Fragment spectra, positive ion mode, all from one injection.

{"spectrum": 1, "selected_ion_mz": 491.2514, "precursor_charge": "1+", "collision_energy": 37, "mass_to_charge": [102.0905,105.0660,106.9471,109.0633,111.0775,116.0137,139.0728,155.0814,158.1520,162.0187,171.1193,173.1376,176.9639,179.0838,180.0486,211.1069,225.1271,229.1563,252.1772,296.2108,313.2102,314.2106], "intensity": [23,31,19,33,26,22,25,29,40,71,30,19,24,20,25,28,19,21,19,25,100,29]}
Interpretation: Low-mass fragments fit 173.1376 C7H17N4O+. Retention time: 6.3 min.

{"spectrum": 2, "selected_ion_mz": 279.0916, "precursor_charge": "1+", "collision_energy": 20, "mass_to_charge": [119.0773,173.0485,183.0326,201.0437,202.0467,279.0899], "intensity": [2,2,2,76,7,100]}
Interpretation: C18H16OP+; most likely C18H15OP as [M+H]+. No structure assigned. Class: Benzene and substituted derivatives. This scan alone may not settle the call. Confidence 0.93. Retention time: 6.4 min.
Peak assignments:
  279.0899: C18H16OP+ precursor
  201.0437: C12H10OP+ (C6H6 lost)
Ranked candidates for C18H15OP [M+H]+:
  Triphenylphosphine oxide, O=P(c1ccccc1)(c1ccccc1)c1ccccc1 (0.10)
  not listed (0.90)

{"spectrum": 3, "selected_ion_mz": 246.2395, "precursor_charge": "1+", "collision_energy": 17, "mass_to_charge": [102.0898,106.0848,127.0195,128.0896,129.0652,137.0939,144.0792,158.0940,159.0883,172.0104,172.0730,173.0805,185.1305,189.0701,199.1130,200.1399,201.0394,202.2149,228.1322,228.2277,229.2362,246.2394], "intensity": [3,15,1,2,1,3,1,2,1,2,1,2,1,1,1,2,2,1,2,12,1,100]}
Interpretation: Ion formula C14H32NO2+; adduct and structure open. This scan alone may not settle the call. Retention time: 6.4 min.

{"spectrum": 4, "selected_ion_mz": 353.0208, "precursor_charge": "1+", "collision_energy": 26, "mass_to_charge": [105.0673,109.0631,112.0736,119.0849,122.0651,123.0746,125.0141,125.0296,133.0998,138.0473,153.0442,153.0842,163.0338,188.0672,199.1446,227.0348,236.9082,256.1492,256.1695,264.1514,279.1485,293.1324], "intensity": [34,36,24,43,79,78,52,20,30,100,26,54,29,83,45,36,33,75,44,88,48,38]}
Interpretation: Low-mass fragments fit 133.0998 C10H13+, 119.0849 C9H11+. Retention time: 6.4 min.

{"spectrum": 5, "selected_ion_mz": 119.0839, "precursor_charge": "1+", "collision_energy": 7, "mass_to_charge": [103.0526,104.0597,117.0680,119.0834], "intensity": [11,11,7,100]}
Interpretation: Ion formula C9H11+; adduct and structure open. This scan alone may not settle the call. Retention time: 6.4 min.

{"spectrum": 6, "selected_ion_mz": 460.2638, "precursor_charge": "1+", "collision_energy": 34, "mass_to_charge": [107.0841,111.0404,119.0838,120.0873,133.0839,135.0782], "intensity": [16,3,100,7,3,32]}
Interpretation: Low-mass fragments fit 119.0838 C9H11+, 107.0841 C8H11+. Retention time: 6.5 min.

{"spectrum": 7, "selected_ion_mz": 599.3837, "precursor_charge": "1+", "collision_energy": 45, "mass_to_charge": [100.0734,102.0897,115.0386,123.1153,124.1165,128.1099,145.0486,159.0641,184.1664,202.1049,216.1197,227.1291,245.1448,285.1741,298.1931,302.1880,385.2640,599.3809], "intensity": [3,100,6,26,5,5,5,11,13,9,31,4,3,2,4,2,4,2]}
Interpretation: Formula candidates: C26H55N4O11+, score 0.29. Low-mass fragments fit 123.1153 C9H15+, 115.0386 C5H7O3+. Retention time: 6.5 min.

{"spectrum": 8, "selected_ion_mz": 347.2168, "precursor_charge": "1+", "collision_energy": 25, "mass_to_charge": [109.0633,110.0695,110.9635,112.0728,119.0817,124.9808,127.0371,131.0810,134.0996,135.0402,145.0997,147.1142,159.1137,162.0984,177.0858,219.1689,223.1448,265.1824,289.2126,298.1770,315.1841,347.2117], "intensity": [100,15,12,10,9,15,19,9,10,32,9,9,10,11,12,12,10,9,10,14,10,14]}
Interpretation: Ion formula C21H31O4+; adduct and structure open. This scan alone may not settle the call. Retention time: 6.5 min.

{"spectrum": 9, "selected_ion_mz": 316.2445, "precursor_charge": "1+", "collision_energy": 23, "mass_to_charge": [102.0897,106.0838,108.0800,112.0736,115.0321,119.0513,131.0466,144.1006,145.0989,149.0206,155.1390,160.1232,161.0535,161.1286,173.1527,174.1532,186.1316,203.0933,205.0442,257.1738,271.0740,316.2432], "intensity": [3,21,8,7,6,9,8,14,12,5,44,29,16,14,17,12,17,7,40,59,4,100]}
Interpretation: Low-mass fragments fit 108.0800 C7H10N+. Retention time: 6.6 min.

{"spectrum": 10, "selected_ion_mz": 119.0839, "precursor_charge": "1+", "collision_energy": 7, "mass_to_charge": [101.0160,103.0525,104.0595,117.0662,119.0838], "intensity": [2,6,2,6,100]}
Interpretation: Ion formula C9H11+; adduct and structure open. This scan alone may not settle the call. Retention time: 6.6 min.

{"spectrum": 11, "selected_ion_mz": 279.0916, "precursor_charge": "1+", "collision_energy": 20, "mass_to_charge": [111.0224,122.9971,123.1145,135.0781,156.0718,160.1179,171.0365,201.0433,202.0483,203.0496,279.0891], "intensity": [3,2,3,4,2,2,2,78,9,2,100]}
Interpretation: Ion formula C18H16OP+; adduct and structure open. This scan alone may not settle the call. Retention time: 6.6 min.

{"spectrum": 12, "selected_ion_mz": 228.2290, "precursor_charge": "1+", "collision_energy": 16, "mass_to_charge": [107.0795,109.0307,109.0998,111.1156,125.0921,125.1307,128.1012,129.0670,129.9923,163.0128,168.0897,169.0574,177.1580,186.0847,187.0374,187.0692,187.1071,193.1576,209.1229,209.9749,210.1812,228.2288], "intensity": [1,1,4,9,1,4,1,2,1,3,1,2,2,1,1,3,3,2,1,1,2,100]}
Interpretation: Low-mass fragments fit 125.1307 C9H17+, 111.1156 C8H15+. Retention time: 6.6 min.

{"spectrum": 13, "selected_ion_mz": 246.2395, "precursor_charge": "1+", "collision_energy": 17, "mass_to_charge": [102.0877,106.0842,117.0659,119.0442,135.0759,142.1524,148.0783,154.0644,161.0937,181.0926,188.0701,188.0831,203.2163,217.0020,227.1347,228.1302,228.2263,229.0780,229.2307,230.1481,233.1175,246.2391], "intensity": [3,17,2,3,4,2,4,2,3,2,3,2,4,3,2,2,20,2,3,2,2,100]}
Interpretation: Ion formula C14H32NO2+; adduct and structure open. This scan alone may not settle the call. Retention time: 6.6 min.

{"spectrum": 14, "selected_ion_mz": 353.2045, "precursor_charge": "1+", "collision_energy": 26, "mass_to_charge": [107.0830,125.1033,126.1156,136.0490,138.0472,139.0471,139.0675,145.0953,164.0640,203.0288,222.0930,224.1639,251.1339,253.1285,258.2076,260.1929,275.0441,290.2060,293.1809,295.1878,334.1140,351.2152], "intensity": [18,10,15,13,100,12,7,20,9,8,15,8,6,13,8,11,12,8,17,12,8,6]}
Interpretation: Ion formula C21H30NaO3+; adduct and structure open. Another ion of the same compound would help confirm this. Retention time: 6.6 min.

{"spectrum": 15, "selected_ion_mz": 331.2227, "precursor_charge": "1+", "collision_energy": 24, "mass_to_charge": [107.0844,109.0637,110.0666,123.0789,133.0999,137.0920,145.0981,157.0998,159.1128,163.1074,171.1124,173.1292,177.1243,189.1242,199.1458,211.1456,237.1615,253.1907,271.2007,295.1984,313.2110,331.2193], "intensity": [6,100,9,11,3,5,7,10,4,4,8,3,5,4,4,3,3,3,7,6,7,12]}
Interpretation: Formula candidates: C19H32NaO3+, score 0.29. Low-mass fragments fit 107.0844 C8H11+. Retention time: 6.6 min.

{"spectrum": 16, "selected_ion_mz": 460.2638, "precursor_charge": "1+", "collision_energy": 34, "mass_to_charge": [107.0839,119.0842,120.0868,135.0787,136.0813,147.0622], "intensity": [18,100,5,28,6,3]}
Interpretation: Best ion formula, uncertain: C26H38NO6+. This scan alone may not settle the call. Confidence 0.70. Retention time: 6.6 min.
Peak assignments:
  135.0787: C9H11O+
  119.0842: C9H11+
  107.0839: C8H11+

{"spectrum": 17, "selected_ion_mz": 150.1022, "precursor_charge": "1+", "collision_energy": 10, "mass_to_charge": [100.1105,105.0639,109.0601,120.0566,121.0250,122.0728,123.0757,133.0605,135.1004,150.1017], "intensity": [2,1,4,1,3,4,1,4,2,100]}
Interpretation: Low-mass fragments fit 100.1105 C6H14N+. Retention time: 6.6 min.

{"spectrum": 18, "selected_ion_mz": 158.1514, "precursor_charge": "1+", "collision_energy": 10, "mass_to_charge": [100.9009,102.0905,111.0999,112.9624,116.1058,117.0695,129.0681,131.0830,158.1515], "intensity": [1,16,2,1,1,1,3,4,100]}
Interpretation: Unknown. Retention time: 6.6 min.

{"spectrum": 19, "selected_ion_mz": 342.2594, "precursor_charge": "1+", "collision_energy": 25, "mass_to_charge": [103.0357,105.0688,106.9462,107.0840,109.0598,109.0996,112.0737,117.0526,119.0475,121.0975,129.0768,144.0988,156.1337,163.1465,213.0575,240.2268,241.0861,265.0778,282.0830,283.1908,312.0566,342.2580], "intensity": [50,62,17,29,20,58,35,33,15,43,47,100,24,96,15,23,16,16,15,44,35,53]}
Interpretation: Low-mass fragments fit 109.0996 C8H13+, 107.0840 C8H11+, 105.0688 C8H9+. Retention time: 6.7 min.

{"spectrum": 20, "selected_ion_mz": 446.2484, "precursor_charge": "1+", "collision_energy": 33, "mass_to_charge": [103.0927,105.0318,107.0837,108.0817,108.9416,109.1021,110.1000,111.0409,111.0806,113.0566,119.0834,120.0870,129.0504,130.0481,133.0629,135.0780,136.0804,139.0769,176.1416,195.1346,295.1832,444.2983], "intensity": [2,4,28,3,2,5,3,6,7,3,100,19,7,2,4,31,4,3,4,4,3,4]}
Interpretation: Ion formula C25H36NO6+; adduct and structure open. This scan alone may not settle the call. Much of the strong signal is not assigned to this ion. Retention time: 6.7 min.

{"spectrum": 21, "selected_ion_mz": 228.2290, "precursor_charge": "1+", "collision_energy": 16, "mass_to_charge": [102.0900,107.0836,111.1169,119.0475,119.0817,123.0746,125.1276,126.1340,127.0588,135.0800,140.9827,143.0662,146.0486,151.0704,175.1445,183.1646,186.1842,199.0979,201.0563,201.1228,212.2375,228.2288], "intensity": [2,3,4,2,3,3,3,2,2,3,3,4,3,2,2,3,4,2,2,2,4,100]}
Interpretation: Unknown. Retention time: 6.7 min.

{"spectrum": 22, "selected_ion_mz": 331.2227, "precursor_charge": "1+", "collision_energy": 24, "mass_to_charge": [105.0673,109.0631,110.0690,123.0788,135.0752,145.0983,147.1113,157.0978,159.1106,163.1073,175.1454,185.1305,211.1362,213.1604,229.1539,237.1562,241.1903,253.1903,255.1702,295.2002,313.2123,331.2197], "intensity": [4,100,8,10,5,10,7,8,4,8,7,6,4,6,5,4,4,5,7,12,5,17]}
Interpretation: Tentatively hydroxyprogesterone, CC(=O)C1(O)CCC2C3CCC4=CC(=O)CCC4(C)C3CCC21C (C21H30O3, [M+H]+). Class: Steroids and steroid derivatives. This scan alone may not settle the call. Confidence 0.58. Retention time: 6.8 min.
Peak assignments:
  313.2123: C21H29O2+ (H2O lost)
  185.1305: C14H17+
  123.0788: C8H11O+
  109.0631: C7H9O+
Ranked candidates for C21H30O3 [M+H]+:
  hydroxyprogesterone, CC(=O)C1(O)CCC2C3CCC4=CC(=O)CCC4(C)C3CCC21C (0.58)
  CC(=O)C1(O)CC(C)C2C3CCC4=CC(=O)CCC4C3CCC21C (0.04)
  CC12CCC(=O)C=C1CCC1C2CCC2(C)C1CCC21OC1(C)O (0.04)
  16alpha-hydroxyprogesterone, CC(=O)C1C(O)CC2C3CCC4=CC(=O)CCC4(C)C3CCC21C (0.03)
  not listed (0.31)

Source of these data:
Sample origin: Homo sapiens
Instrument: Agilent 6550 QTOF
Material: follicular fluid
Method: RPLC positive mode
Sample: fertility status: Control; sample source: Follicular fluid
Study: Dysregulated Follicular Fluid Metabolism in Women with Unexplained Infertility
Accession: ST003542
